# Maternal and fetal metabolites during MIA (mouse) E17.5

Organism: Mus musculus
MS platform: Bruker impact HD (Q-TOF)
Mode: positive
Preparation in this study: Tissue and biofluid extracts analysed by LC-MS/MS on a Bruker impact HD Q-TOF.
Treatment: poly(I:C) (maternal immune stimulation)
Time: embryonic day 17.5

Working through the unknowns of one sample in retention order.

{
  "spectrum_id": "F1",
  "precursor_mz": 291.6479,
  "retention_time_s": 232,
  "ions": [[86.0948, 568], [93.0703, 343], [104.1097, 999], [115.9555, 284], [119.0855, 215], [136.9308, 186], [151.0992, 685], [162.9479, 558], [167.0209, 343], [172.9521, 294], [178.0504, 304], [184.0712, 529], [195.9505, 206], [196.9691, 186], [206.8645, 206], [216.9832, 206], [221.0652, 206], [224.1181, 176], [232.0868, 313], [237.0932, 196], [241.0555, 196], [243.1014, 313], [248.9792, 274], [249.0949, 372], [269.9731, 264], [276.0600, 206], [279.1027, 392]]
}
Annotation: Formula: undetermined. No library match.

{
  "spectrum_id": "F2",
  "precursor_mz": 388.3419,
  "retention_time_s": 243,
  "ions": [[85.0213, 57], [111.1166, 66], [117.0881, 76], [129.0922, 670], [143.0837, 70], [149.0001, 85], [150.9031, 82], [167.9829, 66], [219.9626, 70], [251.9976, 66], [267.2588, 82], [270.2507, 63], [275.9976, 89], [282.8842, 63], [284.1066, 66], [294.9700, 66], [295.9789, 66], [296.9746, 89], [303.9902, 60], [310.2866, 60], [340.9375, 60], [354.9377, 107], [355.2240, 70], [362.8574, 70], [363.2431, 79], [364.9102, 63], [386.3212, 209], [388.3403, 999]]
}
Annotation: Best ion formula, uncertain: C22H46NO4+.

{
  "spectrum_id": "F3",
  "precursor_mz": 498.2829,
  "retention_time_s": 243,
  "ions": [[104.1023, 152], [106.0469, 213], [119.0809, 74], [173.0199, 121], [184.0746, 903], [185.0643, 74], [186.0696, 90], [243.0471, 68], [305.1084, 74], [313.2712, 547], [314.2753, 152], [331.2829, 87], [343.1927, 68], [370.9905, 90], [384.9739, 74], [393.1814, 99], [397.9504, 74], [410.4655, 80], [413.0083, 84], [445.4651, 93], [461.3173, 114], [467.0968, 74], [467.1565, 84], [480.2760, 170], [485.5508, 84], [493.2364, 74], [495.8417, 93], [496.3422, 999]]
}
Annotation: Best ion formula, uncertain: C22H45NO9P+.
